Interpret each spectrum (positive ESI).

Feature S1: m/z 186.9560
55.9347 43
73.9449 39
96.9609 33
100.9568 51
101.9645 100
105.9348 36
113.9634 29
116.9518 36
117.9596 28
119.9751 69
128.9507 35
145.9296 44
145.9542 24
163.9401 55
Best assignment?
Reads as inorganic or metal-containing ion. Confidence 0.80. Observed at 5.3 min.

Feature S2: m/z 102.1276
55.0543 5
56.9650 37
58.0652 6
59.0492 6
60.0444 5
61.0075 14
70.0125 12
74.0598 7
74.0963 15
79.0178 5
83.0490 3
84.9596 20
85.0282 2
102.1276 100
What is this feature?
Ion formula C6H16N+; adduct and structure open. Observed at 5.3 min.

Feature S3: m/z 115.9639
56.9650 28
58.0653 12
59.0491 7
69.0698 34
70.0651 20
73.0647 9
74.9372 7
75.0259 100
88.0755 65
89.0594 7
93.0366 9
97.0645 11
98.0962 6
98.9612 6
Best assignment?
No annotation. Observed at 5.3 min.

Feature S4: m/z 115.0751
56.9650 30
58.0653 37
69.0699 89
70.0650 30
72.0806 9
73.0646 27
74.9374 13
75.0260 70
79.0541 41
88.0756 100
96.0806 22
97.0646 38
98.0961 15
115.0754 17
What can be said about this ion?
Losses from the precursor: H2O to 97.0646, 2 H2O to 79.0541, C2H2O to 73.0646, CH2O2 to 69.0699. Small ions: 97.0646 C6H9O+, 73.0646 C4H9O+, 70.0650 C4H8N+, 69.0699 C5H9+, 58.0653 C3H8N+. Observed at 5.3 min.

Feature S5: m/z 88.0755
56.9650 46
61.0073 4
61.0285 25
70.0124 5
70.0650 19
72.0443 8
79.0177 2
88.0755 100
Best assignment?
C4H10NO+; most likely C4H9NO as [M+H]+. No structure assigned. Observed at 5.3 min.

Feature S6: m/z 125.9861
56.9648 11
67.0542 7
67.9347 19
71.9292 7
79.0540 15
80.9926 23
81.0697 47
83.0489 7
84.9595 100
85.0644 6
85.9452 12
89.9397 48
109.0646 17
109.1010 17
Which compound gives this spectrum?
Unassigned. Observed at 5.3 min.

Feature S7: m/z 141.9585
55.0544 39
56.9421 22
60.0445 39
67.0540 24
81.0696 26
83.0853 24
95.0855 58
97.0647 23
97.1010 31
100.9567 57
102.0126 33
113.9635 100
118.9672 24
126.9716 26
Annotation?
Reads as iron adduct ion (FeC3H4NO2+). Confidence 0.97. Observed at 5.3 min.

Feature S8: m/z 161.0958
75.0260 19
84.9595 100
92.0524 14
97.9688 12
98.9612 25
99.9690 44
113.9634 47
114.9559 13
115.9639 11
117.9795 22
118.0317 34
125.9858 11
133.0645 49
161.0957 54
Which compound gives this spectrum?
Tentative composition C11H13O+. Possibly formed in the source. Much of the strong signal is not assigned to this ion. Observed at 5.3 min.

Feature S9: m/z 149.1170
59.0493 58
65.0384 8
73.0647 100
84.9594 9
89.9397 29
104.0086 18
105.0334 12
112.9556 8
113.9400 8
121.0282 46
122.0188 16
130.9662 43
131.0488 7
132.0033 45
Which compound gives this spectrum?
C7H17O3+; most likely C7H16O3 as [M+H]+. No structure assigned. Observed at 5.3 min.

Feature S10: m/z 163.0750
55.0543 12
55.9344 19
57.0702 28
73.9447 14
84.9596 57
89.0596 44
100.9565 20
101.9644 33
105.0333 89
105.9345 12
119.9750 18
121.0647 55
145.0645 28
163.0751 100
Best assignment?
C10H11O2+; most likely C10H10O2 as [M+H]+. No structure assigned. Observed at 5.4 min.

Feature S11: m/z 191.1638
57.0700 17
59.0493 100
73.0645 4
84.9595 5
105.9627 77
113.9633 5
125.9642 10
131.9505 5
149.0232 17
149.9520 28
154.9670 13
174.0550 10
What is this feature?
C10H23O3+; most likely C10H22O3 as [M+H]+. No structure assigned. Much of the strong signal is not assigned to this ion. Observed at 5.4 min.

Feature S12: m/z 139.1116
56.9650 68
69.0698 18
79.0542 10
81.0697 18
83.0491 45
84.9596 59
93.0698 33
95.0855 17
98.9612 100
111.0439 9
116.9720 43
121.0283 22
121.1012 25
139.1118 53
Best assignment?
Ion formula C9H15O+; adduct and structure open. Much of the strong signal is not assigned to this ion. Observed at 5.4 min.

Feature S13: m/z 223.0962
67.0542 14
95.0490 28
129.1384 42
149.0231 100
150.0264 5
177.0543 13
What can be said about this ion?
Likely Diethyl phthalate, CCOC(=O)c1ccccc1C(=O)OCC (C12H14O4, [M+H]+). Class: Benzene and substituted derivatives. Confidence 0.78. Observed at 5.4 min.
Annotated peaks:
- 177.0543 = C10H9O3+ loss of C2H6O
- 149.0231 = C8H5O3+ loss of C4H10O
- 95.0490 = C6H7O+
- 67.0542 = C5H7+
Candidates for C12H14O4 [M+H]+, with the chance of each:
- Diethyl phthalate, CCOC(=O)c1ccccc1C(=O)OCC, p=78%
- not listed, p=22%

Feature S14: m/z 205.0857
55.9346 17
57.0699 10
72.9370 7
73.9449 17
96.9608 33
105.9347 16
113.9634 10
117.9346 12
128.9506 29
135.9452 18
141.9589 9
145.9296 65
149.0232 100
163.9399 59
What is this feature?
Tentatively Monobutyl phthalate, CCCCOC(=O)c1ccccc1C(=O)O (C12H14O4, [M+H-H2O]+). Much of the strong signal is not assigned to this ion. Observed at 5.4 min.

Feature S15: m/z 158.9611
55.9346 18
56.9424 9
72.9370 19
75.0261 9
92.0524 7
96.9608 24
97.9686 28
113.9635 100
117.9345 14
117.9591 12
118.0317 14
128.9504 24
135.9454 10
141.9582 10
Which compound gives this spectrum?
Reads as inorganic or metal-containing ion. Confidence 0.80. Observed at 5.4 min.

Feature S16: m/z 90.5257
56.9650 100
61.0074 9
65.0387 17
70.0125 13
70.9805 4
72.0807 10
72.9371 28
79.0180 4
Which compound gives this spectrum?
No annotation. Observed at 5.4 min.

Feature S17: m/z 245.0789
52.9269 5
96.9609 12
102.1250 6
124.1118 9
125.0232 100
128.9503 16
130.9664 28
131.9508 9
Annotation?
Likely Diethyl phthalate, CCOC(=O)c1ccccc1C(=O)OCC (C12H14O4, [M+Na]+). Class: Benzene and substituted derivatives. This ion alone may not settle the call. Confidence 0.86. Observed at 5.4 min.
Annotated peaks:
- 125.0232 = C6H5O3+

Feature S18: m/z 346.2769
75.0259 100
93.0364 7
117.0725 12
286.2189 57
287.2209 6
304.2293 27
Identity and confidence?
Losses from the precursor: C3H6 to 304.2293. Candidate ion formulas, none certain: C19H40NO2S+ 0.22. Observed at 5.4 min.

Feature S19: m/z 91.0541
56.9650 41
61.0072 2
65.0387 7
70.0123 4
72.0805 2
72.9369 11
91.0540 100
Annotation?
Tentative composition C7H7+. Observed at 5.4 min.

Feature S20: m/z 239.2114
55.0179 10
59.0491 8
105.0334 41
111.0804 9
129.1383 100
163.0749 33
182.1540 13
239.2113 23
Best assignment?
Small ions: 129.1383 C7H17N2+, 111.0804 C7H11O+, 59.0491 C3H7O+, 55.0179 C3H3O+. Observed at 5.4 min.

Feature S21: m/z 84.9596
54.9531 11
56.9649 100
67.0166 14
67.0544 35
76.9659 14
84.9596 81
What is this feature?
Losses from the precursor: CO to 56.9649. Observed at 5.5 min.

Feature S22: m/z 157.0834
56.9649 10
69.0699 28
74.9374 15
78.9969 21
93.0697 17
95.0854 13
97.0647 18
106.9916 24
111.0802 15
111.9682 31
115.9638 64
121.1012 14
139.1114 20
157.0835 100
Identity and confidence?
Tentative composition C6H14NaO3+. This ion alone may not settle the call. Much of the strong signal is not assigned to this ion. Observed at 5.5 min.

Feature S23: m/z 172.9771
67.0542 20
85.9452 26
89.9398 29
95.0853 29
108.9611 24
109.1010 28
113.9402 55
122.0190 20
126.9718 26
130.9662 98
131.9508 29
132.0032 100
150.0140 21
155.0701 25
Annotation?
Reads as iron adduct ion (FeC4H7NO3+). Confidence 0.96. Observed at 5.5 min.

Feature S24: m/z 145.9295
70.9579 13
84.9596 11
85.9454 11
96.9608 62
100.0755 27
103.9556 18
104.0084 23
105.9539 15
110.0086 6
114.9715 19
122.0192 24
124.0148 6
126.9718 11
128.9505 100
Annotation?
Reads as iron adduct ion (FeC2H2O4+). Confidence 0.97. Observed at 5.5 min.

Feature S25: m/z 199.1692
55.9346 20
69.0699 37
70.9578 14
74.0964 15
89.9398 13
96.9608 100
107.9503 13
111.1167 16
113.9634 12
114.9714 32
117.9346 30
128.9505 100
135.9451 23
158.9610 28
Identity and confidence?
Tentative composition C12H23O2+. Much of the strong signal is not assigned to this ion. Observed at 5.5 min.

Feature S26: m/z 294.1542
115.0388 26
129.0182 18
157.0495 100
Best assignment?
Likely Triethyl citrate, CCOC(=O)CC(O)(CC(=O)OCC)C(=O)OCC (C12H20O7, [M+NH4]+). Class: Carboxylic acids and derivatives. Confidence 0.87. Observed at 5.6 min.
Annotated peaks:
- 157.0495 = C7H9O4+
- 129.0182 = C5H5O4+
- 115.0388 = C5H7O3+
Candidates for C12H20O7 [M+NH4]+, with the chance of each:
- Triethyl citrate, CCOC(=O)CC(O)(CC(=O)OCC)C(=O)OCC, p=87%
- not listed, p=13%

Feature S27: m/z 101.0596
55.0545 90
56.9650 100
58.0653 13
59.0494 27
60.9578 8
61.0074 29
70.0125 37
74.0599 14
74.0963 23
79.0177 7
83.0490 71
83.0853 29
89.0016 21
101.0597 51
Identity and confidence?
Ion formula C5H9O2+; adduct and structure open. Possibly formed in the source. Observed at 5.6 min.

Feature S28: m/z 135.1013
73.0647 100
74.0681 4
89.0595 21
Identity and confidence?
Likely 2-(2-Ethoxyethoxy)ethanol, CCOCCOCCO (C6H14O3, [M+H]+). Class: Organooxygen compounds. Confidence 0.80. Observed at 5.6 min.
Annotated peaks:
- 89.0595 = C4H9O2+ loss of C2H6O
- 73.0647 = C4H9O+ (*CCOCC)
Candidates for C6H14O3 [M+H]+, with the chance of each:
- 2-(2-Ethoxyethoxy)ethanol, CCOCCOCCO, p=80%
- not listed, p=20%

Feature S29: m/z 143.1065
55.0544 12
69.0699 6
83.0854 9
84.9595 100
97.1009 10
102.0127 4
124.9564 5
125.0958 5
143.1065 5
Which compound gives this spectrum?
C8H15O2+; most likely C8H14O2 as [M+H]+. No structure assigned. Much of the strong signal is not assigned to this ion. Observed at 5.6 min.

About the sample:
Listed for the study as a whole: Aspergillaceae sp., Meruliaceae sp.
Instrument: Q Exactive Plus
Preparation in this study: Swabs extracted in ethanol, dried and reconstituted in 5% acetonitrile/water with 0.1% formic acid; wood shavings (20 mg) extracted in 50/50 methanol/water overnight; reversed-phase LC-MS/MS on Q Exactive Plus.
Extract: ethanol swab extract
Method: reverse phase LC-MS/MS, Q Exactive Plus
Material: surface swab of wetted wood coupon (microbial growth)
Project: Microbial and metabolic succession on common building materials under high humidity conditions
Keywords: metabolomics, built environment, wood
